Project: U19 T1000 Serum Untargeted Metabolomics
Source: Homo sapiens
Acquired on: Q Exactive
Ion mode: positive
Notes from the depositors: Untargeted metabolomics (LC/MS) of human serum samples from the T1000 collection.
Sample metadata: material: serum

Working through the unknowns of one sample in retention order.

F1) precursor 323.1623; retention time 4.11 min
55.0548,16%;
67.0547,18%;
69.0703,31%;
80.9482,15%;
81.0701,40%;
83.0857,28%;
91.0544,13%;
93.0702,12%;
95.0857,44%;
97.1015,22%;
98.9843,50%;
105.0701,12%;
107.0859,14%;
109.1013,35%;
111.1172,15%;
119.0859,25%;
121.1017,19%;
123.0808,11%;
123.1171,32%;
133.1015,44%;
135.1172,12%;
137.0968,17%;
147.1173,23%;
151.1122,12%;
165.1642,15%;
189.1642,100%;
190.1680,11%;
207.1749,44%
Formula candidates: C19H24NaO3+ (score 0.13, explains 96%). Fragments with one fitting formula: 165.1642 C12H21+, 151.1122 C10H15O+, 147.1173 C11H15+, 137.0968 C9H13O+, 135.1172 C10H15+, 133.1015 C10H13+, 123.1171 C9H15+, 123.0808 C8H11O+, 121.1017 C9H13+, 119.0859 C9H11+, 111.1172 C8H15+, 109.1013 C8H13+, 107.0859 C8H11+, 105.0701 C8H9+, 97.1015 C7H13+, 95.0857 C7H11+, 93.0702 C7H9+, 91.0544 C7H7+, 83.0857 C6H11+, 81.0701 C6H9+, 69.0703 C5H9+, 67.0547 C5H7+, 55.0548 C4H7+.

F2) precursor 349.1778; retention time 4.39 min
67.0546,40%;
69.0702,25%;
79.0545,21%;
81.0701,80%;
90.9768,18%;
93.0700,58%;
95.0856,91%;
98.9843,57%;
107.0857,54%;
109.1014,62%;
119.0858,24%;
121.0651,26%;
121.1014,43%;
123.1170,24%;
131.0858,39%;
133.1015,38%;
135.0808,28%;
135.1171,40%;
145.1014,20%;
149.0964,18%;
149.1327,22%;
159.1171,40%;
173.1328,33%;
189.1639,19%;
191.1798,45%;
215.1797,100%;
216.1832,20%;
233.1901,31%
Ion formula probably C18H30KO4+.
Fragment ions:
- 233.1901 C16H25O+
- 215.1797 C16H23+
- 191.1798 C14H23+
- 189.1639 C14H21+
- 173.1328 C13H17+
- 159.1171 C12H15+
- 149.1327 C11H17+
- 149.0964 C10H13O+
- 145.1014 C11H13+
- 135.1171 C10H15+
- 135.0808 C9H11O+
- 133.1015 C10H13+
- 131.0858 C10H11+
- 123.1170 C9H15+
- 121.1014 C9H13+
- 121.0651 C8H9O+
- 119.0858 C9H11+
- 109.1014 C8H13+
- 107.0857 C8H11+
- 98.9843 C2H4KO2+
- 95.0856 C7H11+
- 93.0700 C7H9+
- 81.0701 C6H9+
- 79.0545 C6H7+
- 69.0702 C5H9+
- 67.0546 C5H7+

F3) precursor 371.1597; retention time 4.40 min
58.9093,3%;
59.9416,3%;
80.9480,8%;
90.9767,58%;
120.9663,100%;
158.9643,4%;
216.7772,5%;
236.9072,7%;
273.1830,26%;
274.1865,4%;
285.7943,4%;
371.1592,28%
Ion formula probably C18H29KNaO4+. Another ion of the same compound would help confirm this. Some main peaks are unassigned, so the spectrum may be mixed.
